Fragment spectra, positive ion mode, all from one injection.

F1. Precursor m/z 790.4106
strong (>30%): 790.412 [C41H56N7O9+ (precursor)] 383.228 229.155 [C11H21N2O3+]
medium (5-30%): 562.263 530.295 408.189 390.179 384.230 286.175 261.122 245.127 233.128 [C13H17N2O2+] 230.156 217.133 [C13H17N2O+] 155.082 [C7H11N2O2+] 136.075 [C8H10NO+] 120.081 [C8H10N+]
weak (<5%): 627.347 531.297 337.223 252.133
Result: Likely CCC(C)C(NC(=O)C1CCCN1C(=O)CNC(=O)C1CCCN1C(=O)C(Cc1ccccc1)NC(=O)C1CCCN1C(=O)C(N)Cc1ccc(O)cc1)C(=O)O or a close isomer (C41H55N7O9, [M+H]+). It comes off at 238 s.
Candidates for C41H55N7O9 [M+H]+, with the chance of each: 73% CCC(C)C(NC(=O)C1CCCN1C(=O)CNC(=O)C1CCCN1C(=O)C(Cc1ccccc1)NC(=O)C1CCCN1C(=O)C(N)Cc1ccc(O)cc1)C(=O)O; 27% something else

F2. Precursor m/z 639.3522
strong (>30%): 427.256 427.199 [C22H27N4O5+] 356.161 257.129 [C15H17N2O2+] 229.153 [C11H21N2O3+] 211.145 [C11H19N2O2+] 183.149 [C10H19N2O+] 169.097 [C8H13N2O2+]
medium (5-30%): 428.259 409.279 357.165 330.201 312.193 310.213 268.164 240.171 [C12H22N3O2+] 201.139 [C13H17N2+] 197.128 [C10H17N2O2+] 195.115 [C10H15N2O2+] 169.134 [C9H17N2O+] 132.082 [C9H10N+] 116.071 [C5H10NO2+]
Result: Likely formula C33H46N6O7 ([M+H]+, ion C33H47N6O7+). A better scan would help confirm this. It comes off at 237 s.

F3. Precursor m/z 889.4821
strong (>30%): 627.350 383.229 229.156 [C11H21N2O3+]
medium (5-30%): 889.480 [C46H65N8O10+ (precursor)] 887.447 628.353 399.202 384.233 360.192 337.223 286.177 263.140 245.129 217.134 [C13H17N2O+] 155.082 [C7H11N2O2+]
weak (<5%): 530.299 385.236 365.218 235.145 [C13H19N2O2+]
Result: [M+H]+ of C46H64N8O10; a weak lead is CCC(C)C(NC(=O)C1CCCN1C(=O)CNC(=O)C1CCCN1C(=O)C(Cc1ccccc1)NC(=O)C1CCCN1C(=O)C(Cc1ccc(O)cc1)NC(=O)C(N)C(C)C)C(=O)O or something close to it. Class: Carboxylic acids and derivatives. It comes off at 248 s.
Candidates for C46H64N8O10 [M+H]+, with the chance of each: 38% CCC(C)C(NC(=O)C1CCCN1C(=O)CNC(=O)C1CCCN1C(=O)C(Cc1ccccc1)NC(=O)C1CCCN1C(=O)C(Cc1ccc(O)cc1)NC(=O)C(N)C(C)C)C(=O)O; 62% something else

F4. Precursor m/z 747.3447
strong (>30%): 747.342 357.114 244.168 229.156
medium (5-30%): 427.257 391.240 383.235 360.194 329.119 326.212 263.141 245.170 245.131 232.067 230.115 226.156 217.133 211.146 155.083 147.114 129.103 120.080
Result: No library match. No formula scored well. It comes off at 232 s.

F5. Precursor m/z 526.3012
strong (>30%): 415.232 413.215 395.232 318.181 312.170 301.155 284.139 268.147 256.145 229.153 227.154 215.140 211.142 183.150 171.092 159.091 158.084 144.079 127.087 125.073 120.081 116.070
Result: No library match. No formula scored well. Small ions: 125.073 C6H9N2O+, 116.070 C5H10NO2+. It comes off at 252 s.

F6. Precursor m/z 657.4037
strong (>30%): 360.196 263.142
medium (5-30%): 361.198 264.144 229.157 199.146 [C10H19N2O2+] 197.131 [C15H17+] 171.151 [C9H19N2O+]
weak (<5%): 459.263 [C24H35N4O5+] 183.151 [C10H19N2O+]
Result: Likely CC(C)C(N)C(=O)NC(C(=O)NC(C(=O)N1CCCC1C(=O)N1CCCC1C(=O)NC(Cc1ccccc1)C(=O)O)C(C)C)C(C)C or a close isomer (C34H52N6O7, [M+H]+). Class: Polypeptides. It comes off at 234 s.
Candidates for C34H52N6O7 [M+H]+, with the chance of each: 71% CC(C)C(N)C(=O)NC(C(=O)NC(C(=O)N1CCCC1C(=O)N1CCCC1C(=O)NC(Cc1ccccc1)C(=O)O)C(C)C)C(C)C; 29% something else

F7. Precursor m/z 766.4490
strong (>30%): 360.192 263.139 [C14H19N2O3+]
medium (5-30%): 766.451 [C40H60N7O8+ (precursor)] 712.485 538.361 361.195 326.206 310.212 309.201 308.198 245.130 244.130 230.112 229.154 [C11H21N2O3+] 219.158 217.130 [C8H17N4O3+] 211.144 [C11H19N2O2+] 209.128 [C11H17N2O2+] 197.129 [C10H17N2O2+] 183.149 [C10H19N2O+] 181.135 [C10H17N2O+] 116.072 [C5H10NO2+]
Result: Tentative composition C40H60N7O8+. A better scan would help confirm this. It comes off at 251 s.

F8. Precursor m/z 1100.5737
strong (>30%): 1100.576 [C55H78N11O13+ (precursor)] 838.443 594.322 365.216
medium (5-30%): 872.472 871.466 839.444 609.336 596.327 595.325 577.294 440.250 399.197 366.220 360.190 337.222 263.138 252.135 [C12H18N3O3+] 245.128 230.113 217.133 [C13H17N2O+] 183.148
Result: Ion formula C55H78N11O13+; adduct and structure open. Class: Carboxylic acids and derivatives. It comes off at 238 s.

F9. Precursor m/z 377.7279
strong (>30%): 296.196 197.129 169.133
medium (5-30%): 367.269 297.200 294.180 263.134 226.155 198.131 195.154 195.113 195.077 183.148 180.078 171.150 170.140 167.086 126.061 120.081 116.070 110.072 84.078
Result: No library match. No formula scored well. Small ions: 116.070 C5H10NO2+. It comes off at 243 s.

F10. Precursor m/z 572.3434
strong (>30%): 473.275 [C25H37N4O5+ (C5H9NO lost)] 376.222 217.133 [C13H17N2O+] 197.128 [C10H17N2O2+] 169.134 [C9H17N2O+]
medium (5-30%): 572.341 [C30H46N5O6+ (precursor)] 474.278 377.224 360.190 342.180 294.180 279.170 263.138 245.128 [C14H17N2O2+] 195.113 [C10H15N2O2+] 126.055 [C6H8NO2+] 120.081 [C8H10N+] 98.060 [C5H8NO+]
weak (<5%): 246.131 218.136 167.117
Result: [M+H]+ of C30H45N5O6; a weak lead is CC(C)CC(NC(=O)C(Cc1ccccc1)NC(=O)C1CCCN1C(=O)C1CCCN1C(=O)C(N)C(C)C)C(=O)O or something close to it. Class: Polypeptides. It comes off at 237 s.
Candidates for C30H45N5O6 [M+H]+, with the chance of each: 56% CC(C)CC(NC(=O)C(Cc1ccccc1)NC(=O)C1CCCN1C(=O)C1CCCN1C(=O)C(N)C(C)C)C(=O)O; 5% CCC(C)C(NC(=O)C(Cc1ccccc1)NC(=O)C1CCCN1C(=O)C1CCCN1C(=O)C(N)C(C)C)C(=O)O (in silico); 39% something else

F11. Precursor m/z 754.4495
strong (>30%): 360.192 296.196
medium (5-30%): 754.448 [C39H60N7O8+ (precursor)] 395.264 367.269 361.194 297.199 263.139 [C14H19N2O3+] 197.129 [C10H17N2O2+] 169.134 [C9H17N2O+]
weak (<5%): 492.317 459.260
Result: Likely formula C39H59N7O8 ([M+H]+, ion C39H60N7O8+). Class: Polypeptides. It comes off at 241 s.
Candidates for C39H59N7O8 [M+H]+, with the chance of each: 12% CC(C)C(N)C(=O)N1CCCC1C(=O)NC(C(=O)NC(C(=O)N1CCCC1C(=O)N1CCCC1C(=O)NC(Cc1ccccc1)C(=O)O)C(C)C)C(C)C (in silico); 88% something else

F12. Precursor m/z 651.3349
strong (>30%): 229.155 [C11H21N2O3+] 212.103 [C9H14N3O3+]
medium (5-30%): 538.364 441.252 440.249 423.296 343.198 326.205 326.172 309.145 245.131 244.130 [C10H18N3O4+] 230.158 213.106 211.145 [C11H19N2O2+] 195.077 [C9H11N2O3+] 184.108 [C8H14N3O2+] 183.150 [C10H19N2O+] 167.081 [C8H11N2O2+] 86.097 [C5H12N+]
weak (<5%): 310.146 308.196
Result: Likely formula C30H46N6O10 ([M+H]+, ion C30H47N6O10+). A better scan would help confirm this. It comes off at 244 s.

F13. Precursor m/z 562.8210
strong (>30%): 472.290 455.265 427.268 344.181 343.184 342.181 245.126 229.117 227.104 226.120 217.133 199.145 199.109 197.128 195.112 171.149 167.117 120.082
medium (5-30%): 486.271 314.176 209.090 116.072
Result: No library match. No formula scored well. Small ions: 116.072 C5H10NO2+. It comes off at 248 s.

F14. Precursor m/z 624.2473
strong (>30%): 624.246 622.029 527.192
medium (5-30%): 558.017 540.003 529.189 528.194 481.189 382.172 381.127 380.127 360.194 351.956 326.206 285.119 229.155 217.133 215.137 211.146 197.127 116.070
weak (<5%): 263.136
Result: Likely formula C29H39N5O7S ([M+Na]+, ion C29H39N5NaO7S+). It comes off at 245 s.

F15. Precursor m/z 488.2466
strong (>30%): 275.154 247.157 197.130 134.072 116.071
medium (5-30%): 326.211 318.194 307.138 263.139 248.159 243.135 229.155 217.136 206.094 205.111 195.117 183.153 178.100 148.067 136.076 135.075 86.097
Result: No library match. No formula scored well. Small ions: 116.071 C5H10NO2+, 86.097 C5H12N+. Often a marker: 86.097 (leucine or isoleucine immonium); isomers are possible. It comes off at 232 s.

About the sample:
Source given for the study: environmental samples
Acquired on: maXis
Preparation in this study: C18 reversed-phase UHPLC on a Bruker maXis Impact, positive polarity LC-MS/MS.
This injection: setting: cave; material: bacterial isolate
Data set: Cave Bacteria Metabolic Profiling
